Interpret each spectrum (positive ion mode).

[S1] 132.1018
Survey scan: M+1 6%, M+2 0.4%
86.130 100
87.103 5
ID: Tentative composition C6H14NO2+. Much of the strong signal is not assigned to this ion. It comes off at 12.2 min. CE 35.

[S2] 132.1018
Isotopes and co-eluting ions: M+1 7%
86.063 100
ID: Ion formula C6H14NO2+; adduct and structure open. A better scan would help confirm this. Much of the strong signal is not assigned to this ion. It comes off at 12.2 min. CE 35.

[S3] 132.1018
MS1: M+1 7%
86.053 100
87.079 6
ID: Ion formula C6H14NO2+; adduct and structure open. A better scan would help confirm this. Much of the strong signal is not assigned to this ion. It comes off at 12.3 min. CE 35.

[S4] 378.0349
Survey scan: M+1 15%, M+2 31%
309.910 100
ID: Reads as inorganic or metal-containing ion. A better scan would help confirm this. It comes off at 12.3 min. CE 35.

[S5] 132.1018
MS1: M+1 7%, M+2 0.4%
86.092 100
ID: Ion formula C6H14NO2+; adduct and structure open. A better scan would help confirm this. Much of the strong signal is not assigned to this ion. It comes off at 12.3 min. CE 35.

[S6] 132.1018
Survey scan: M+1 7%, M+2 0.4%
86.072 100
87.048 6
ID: Ion formula C6H14NO2+; adduct and structure open. A better scan would help confirm this. It comes off at 12.3 min. CE 35.

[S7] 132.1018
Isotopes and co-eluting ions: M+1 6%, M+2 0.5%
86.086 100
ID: Ion formula C6H14NO2+; adduct and structure open. Much of the strong signal is not assigned to this ion. It comes off at 12.3 min. CE 35.

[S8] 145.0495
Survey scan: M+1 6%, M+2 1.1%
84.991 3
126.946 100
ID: Tentative composition C6H9O4+. A better scan would help confirm this. Much of the strong signal is not assigned to this ion. It comes off at 12.3 min. CE 35.

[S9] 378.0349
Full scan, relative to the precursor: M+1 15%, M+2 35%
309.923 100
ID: Reads as inorganic or metal-containing ion. A better scan would help confirm this. It comes off at 12.3 min. CE 35.

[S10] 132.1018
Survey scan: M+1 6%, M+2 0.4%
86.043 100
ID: Ion formula C6H14NO2+; adduct and structure open. Much of the strong signal is not assigned to this ion. It comes off at 12.3 min. CE 35.

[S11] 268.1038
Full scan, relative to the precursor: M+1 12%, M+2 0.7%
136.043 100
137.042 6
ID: Ion formula C10H14N5O4+; adduct and structure open. A better scan would help confirm this. Much of the strong signal is not assigned to this ion. It comes off at 12.3 min. CE 35.

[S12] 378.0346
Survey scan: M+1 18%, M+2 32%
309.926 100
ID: Reads as inorganic or metal-containing ion. A better scan would help confirm this. It comes off at 12.3 min. CE 35.

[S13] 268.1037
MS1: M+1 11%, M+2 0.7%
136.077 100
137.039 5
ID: [M+H]+ of C10H13N5O4, probably Adenosine, Nc1ncnc2c1ncn2C1OC(CO)C(O)C1O. A better scan would help confirm this. It comes off at 12.4 min. CE 35.
Possible structures for C10H13N5O4 [M+H]+ (probability): Adenosine, Nc1ncnc2c1ncn2C1OC(CO)C(O)C1O (70%); other (30%)
Assigned peaks: 136.077 C8H10NO+

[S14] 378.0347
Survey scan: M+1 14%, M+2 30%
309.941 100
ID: Reads as inorganic or metal-containing ion. A better scan would help confirm this. It comes off at 12.4 min. CE 35.

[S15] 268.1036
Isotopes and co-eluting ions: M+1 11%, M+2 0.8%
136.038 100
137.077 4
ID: Tentative composition C10H14N5O4+. A better scan would help confirm this. It comes off at 12.4 min. CE 35.
Possible structures for C10H13N5O4 [M+H]+ (probability): Adenosine, Nc1ncnc2c1ncn2C1OC(CO)C(O)C1O (15%); other (85%)

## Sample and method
Listed for the study as a whole: Jatropha curcas, blank sample
Instrument: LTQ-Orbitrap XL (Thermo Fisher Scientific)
This injection: organism: Jatropha curcas; dev stage: stage 1 (female flower-buds); isolate: KDRI2022_SE15_JC0001; tissue: fruit
Title: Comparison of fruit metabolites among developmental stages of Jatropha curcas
